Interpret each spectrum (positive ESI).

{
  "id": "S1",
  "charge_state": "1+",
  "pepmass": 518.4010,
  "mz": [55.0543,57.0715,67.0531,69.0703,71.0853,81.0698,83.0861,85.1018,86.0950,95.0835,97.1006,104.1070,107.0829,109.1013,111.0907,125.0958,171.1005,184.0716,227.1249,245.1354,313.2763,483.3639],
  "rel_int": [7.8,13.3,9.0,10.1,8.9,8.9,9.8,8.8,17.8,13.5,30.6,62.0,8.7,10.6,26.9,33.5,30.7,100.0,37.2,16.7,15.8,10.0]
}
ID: Precursor loses H2O + NH3 to 483.3639. Small ions: 111.0907 C6H11N2+, 109.1013 C8H13+, 104.1070 C5H14NO+, 97.1006 C7H13+, 86.0950 C5H12N+, 85.1018 C6H13+, 83.0861 C6H11+, 81.0698 C6H9+, 71.0853 C5H11+, 69.0703 C5H9+, 55.0543 C4H7+. Often a marker: 104.1070 (choline); isomers are possible. RT = 49.4 min

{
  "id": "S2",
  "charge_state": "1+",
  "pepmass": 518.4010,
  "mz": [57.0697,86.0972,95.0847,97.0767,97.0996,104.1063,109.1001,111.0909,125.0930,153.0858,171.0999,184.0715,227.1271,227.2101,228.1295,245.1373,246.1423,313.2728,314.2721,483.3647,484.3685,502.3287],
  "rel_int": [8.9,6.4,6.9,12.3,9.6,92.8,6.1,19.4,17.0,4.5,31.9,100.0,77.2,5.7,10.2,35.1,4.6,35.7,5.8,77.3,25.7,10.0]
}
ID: Precursor loses H2O + NH3 to 483.3647. Small ions: 111.0909 C6H11N2+, 104.1063 C5H14NO+, 97.0996 C7H13+, 97.0767 C5H9N2+, 95.0847 C7H11+, 86.0972 C5H12N+, 57.0697 C4H9+. Often a marker: 104.1063 (choline); isomers are possible. RT = 49.4 min

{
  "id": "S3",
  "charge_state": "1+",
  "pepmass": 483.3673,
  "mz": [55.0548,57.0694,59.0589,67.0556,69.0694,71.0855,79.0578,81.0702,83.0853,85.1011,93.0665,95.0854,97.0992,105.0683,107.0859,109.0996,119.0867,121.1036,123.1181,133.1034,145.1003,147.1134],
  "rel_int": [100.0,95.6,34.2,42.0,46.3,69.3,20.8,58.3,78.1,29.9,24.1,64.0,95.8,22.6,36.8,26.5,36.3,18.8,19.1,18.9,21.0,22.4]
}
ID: Small ions: 145.1003 C11H13+, 107.0859 C8H11+, 95.0854 C7H11+, 85.1011 C6H13+, 83.0853 C6H11+, 81.0702 C6H9+, 71.0855 C5H11+, 69.0694 C5H9+, 59.0589 C2H7N2+, 57.0694 C4H9+, 55.0548 C4H7+. RT = 49.4 min

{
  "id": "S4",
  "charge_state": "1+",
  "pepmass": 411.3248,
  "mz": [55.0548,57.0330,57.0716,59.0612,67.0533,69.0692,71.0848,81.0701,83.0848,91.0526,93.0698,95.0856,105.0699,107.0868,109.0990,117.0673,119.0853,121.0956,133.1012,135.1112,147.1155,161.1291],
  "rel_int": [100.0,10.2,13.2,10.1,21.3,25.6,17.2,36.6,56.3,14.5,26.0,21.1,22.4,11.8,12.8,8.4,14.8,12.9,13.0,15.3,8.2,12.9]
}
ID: Best ion formula, uncertain: C28H43O2+. RT = 49.4 min.
Peak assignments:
- 55.0548 C4H7+
- 57.0330 C3H5O+
- 67.0533 C5H7+
- 69.0692 C5H9+
- 71.0848 C5H11+
- 81.0701 C6H9+
- 83.0848 C6H11+
- 91.0526 C7H7+
- 93.0698 C7H9+
- 95.0856 C7H11+
- 105.0699 C8H9+
- 119.0853 C9H11+
- 133.1012 C10H13+
- 147.1155 C11H15+
Chance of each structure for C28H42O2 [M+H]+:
- CC(C)CCCC(C)C1CCC2C3C=CC4=CC(=O)C5OC5(C)C4(C)C3CCC12C: 0.06
- 2,2-bis[(2E)-3,7-dimethylocta-2,6-dienoxy]ethylbenzene, CC(C)=CCCC(C)=CCOC(Cc1ccccc1)OCC=C(C)CCC=C(C)C: 0.05
- none of these: 0.89

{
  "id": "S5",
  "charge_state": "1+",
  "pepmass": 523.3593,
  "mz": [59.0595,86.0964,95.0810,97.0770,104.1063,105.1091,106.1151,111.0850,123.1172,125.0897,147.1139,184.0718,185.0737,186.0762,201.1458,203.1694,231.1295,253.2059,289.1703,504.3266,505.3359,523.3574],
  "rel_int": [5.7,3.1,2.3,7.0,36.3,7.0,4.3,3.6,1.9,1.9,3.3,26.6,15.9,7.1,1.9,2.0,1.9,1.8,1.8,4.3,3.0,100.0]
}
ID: Small ions: 123.1172 C9H15+, 104.1063 C5H14NO+, 86.0964 C5H12N+, 59.0595 C2H7N2+. Often a marker: 104.1063 (choline); isomers are possible. RT = 49.3 min

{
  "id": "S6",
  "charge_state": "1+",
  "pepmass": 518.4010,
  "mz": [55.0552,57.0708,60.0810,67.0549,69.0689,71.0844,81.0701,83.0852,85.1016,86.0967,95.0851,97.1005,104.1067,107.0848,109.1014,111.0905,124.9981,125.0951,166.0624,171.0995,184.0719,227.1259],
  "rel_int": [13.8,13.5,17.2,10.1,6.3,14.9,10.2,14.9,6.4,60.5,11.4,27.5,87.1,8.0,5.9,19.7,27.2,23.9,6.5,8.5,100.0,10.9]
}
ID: Small ions: 109.1014 C8H13+, 107.0848 C8H11+, 104.1067 C5H14NO+, 97.1005 C7H13+, 95.0851 C7H11+, 86.0967 C5H12N+, 85.1016 C6H13+, 83.0852 C6H11+, 81.0701 C6H9+, 71.0844 C5H11+, 69.0689 C5H9+, 67.0549 C5H7+, 60.0810 C3H10N+, 57.0708 C4H9+, 55.0552 C4H7+. Often a marker: 104.1067 (choline); isomers are possible. RT = 49.3 min

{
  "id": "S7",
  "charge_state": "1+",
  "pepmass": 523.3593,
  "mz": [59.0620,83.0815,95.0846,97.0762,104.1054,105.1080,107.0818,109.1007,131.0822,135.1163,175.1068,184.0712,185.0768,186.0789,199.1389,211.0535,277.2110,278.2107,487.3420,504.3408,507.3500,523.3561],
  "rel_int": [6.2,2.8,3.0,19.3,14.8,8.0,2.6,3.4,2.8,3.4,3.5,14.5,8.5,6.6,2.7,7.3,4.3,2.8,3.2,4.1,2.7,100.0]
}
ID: Small ions: 135.1163 C10H15+, 109.1007 C8H13+, 104.1054 C5H14NO+, 97.0762 C5H9N2+, 95.0846 C7H11+. Often a marker: 104.1054 (choline); isomers are possible. RT = 49.4 min

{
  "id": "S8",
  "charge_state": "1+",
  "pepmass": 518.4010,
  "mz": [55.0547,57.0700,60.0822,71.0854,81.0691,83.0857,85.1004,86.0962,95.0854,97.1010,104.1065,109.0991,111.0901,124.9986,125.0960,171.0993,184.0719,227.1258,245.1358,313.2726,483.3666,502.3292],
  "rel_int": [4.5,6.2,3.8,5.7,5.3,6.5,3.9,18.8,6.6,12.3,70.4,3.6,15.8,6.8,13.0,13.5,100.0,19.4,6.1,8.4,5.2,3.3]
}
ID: Small ions: 104.1065 C5H14NO+, 97.1010 C7H13+, 95.0854 C7H11+, 86.0962 C5H12N+, 83.0857 C6H11+, 81.0691 C6H9+, 71.0854 C5H11+, 57.0700 C4H9+. Often a marker: 104.1065 (choline); isomers are possible. RT = 49.3 min

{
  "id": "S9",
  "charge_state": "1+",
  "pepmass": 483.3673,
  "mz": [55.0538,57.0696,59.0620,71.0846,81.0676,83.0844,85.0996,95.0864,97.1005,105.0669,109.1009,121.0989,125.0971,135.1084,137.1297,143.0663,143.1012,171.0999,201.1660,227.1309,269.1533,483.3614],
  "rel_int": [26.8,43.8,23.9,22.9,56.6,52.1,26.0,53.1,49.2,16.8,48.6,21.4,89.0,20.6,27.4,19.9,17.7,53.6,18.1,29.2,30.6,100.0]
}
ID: Small ions: 109.1009 C8H13+, 97.1005 C7H13+, 85.0996 C6H13+, 83.0844 C6H11+, 71.0846 C5H11+, 57.0696 C4H9+, 55.0538 C4H7+. RT = 49.4 min

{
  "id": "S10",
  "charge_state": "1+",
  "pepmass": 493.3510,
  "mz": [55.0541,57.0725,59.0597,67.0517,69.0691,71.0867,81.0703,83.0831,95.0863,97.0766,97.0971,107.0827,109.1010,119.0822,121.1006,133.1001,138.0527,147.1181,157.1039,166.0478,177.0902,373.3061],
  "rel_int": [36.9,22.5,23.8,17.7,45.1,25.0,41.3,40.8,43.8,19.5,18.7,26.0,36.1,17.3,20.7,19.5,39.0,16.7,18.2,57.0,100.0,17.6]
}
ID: Small ions: 133.1001 C10H13+, 121.1006 C9H13+, 109.1010 C8H13+, 97.0766 C5H9N2+, 95.0863 C7H11+, 81.0703 C6H9+, 69.0691 C5H9+, 59.0597 C2H7N2+, 55.0541 C4H7+. RT = 49.5 min

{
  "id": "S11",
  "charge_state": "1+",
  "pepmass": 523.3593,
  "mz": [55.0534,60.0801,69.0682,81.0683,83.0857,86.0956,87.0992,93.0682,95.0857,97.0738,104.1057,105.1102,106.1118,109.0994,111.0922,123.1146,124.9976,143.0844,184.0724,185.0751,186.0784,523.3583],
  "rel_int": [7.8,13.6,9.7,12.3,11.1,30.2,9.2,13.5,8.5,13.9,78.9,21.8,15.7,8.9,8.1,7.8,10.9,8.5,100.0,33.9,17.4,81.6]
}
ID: Small ions: 143.0844 C11H11+, 111.0922 C6H11N2+, 104.1057 C5H14NO+, 95.0857 C7H11+, 86.0956 C5H12N+, 83.0857 C6H11+, 60.0801 C3H10N+, 55.0534 C4H7+. Often a marker: 104.1057 (choline); isomers are possible. RT = 49.3 min

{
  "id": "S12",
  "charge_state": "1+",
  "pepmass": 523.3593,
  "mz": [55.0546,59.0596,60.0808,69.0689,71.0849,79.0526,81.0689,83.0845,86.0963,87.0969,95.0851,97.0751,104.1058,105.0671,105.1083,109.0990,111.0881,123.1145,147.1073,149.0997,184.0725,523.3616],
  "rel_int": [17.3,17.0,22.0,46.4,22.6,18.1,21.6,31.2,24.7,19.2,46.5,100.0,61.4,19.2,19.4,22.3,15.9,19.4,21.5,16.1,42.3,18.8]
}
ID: Small ions: 104.1058 C5H14NO+, 95.0851 C7H11+, 86.0963 C5H12N+, 83.0845 C6H11+, 71.0849 C5H11+, 69.0689 C5H9+, 60.0808 C3H10N+, 59.0596 C2H7N2+, 55.0546 C4H7+. Often a marker: 104.1058 (choline); isomers are possible. RT = 49.4 min

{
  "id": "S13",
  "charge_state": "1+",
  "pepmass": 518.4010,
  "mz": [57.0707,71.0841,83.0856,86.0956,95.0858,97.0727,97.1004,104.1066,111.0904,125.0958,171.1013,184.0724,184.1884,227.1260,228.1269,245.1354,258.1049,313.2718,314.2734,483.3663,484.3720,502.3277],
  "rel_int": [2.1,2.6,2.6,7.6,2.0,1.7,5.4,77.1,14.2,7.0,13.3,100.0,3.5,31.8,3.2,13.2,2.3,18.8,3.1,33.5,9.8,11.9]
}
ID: Precursor loses H2O + NH3 to 483.3663. Small ions: 104.1066 C5H14NO+, 97.1004 C7H13+, 86.0956 C5H12N+. Often a marker: 104.1066 (choline); isomers are possible. RT = 49.3 min

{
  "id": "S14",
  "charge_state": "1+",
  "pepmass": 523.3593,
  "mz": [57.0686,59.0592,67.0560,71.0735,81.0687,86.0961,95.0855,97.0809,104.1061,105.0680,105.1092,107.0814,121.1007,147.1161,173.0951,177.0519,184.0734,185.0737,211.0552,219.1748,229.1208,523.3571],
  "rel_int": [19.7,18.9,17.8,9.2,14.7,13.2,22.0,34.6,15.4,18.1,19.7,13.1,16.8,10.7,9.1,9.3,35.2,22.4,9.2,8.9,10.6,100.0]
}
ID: Small ions: 147.1161 C11H15+, 121.1007 C9H13+, 104.1061 C5H14NO+, 95.0855 C7H11+, 86.0961 C5H12N+, 59.0592 C2H7N2+, 57.0686 C4H9+. Often a marker: 104.1061 (choline); isomers are possible. RT = 49.4 min

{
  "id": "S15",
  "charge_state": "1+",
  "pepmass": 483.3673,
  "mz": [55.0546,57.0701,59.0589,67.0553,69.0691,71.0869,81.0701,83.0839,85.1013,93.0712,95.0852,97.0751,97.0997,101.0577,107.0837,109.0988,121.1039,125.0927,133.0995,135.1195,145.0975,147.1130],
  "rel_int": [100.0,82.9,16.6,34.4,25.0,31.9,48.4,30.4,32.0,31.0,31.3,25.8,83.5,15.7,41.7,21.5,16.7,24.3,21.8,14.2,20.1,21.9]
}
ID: Small ions: 97.0997 C7H13+, 97.0751 C5H9N2+, 95.0852 C7H11+, 85.1013 C6H13+, 83.0839 C6H11+, 81.0701 C6H9+, 69.0691 C5H9+, 59.0589 C2H7N2+, 57.0701 C4H9+, 55.0546 C4H7+. RT = 49.3 min

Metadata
Species: Sarcandra hainanensis
Acquired on: 6520B Q-TOF LC/MS
Study design: UPLC-MS/MS profiling of a Sarcandra hainanensis plant extract to discover lindenane sesquiterpenoids. Runs differ only by the precursor m/z range acquired; there is no comparison between experimental groups.
Preparation in this study: Plant extract analysed by UPLC-MS/MS on an Agilent 6520B Q-TOF in positive mode, with separate acquisitions for precursor ranges 200-400, 400-600 and 600-1000.
Material: plant extract
Data set: UPLC-MS/MS data of Sarcandra hainanensis extract
